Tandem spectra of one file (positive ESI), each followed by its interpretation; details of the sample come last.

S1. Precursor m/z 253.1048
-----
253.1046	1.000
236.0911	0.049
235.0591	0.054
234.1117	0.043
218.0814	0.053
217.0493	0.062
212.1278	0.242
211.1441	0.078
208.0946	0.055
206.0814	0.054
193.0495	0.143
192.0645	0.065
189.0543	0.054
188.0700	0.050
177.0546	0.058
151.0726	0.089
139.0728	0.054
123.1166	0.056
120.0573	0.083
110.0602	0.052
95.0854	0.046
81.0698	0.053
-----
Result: Low-mass fragments fit 123.1166 C9H15+, 110.0602 C6H8NO+, 95.0854 C7H11+, 81.0698 C6H9+. Formula: undetermined. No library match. tR 2.5 min.

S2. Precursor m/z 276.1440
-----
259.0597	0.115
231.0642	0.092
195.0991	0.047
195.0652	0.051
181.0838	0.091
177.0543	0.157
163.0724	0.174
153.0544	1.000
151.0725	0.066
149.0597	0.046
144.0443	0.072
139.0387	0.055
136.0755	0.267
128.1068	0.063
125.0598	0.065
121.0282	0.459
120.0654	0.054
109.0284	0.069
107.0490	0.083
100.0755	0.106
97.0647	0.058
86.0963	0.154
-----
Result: Ion formula probably C12H22NO6+. Much of the strong signal is not assigned to this ion. tR 2.5 min.

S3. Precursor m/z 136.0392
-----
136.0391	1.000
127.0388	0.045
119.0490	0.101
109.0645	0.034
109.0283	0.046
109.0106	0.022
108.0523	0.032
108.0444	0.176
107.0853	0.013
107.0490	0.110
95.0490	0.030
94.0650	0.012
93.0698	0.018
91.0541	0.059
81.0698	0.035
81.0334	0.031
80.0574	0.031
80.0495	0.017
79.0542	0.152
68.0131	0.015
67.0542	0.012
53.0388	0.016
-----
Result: Ion formula C7H6NO2+; adduct and structure open. tR 2.5 min.

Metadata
Organism or sample type: Alternaria
Mass spectrometer: Q Exactive
Study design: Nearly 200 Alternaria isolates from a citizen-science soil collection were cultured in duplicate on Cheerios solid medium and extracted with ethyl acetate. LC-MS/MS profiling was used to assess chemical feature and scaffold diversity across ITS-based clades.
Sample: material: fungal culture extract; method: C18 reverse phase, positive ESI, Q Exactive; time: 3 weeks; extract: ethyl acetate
Project: Chemical and Genetic Fungal Diversity
Tags: LCMS, ALTERNARIA
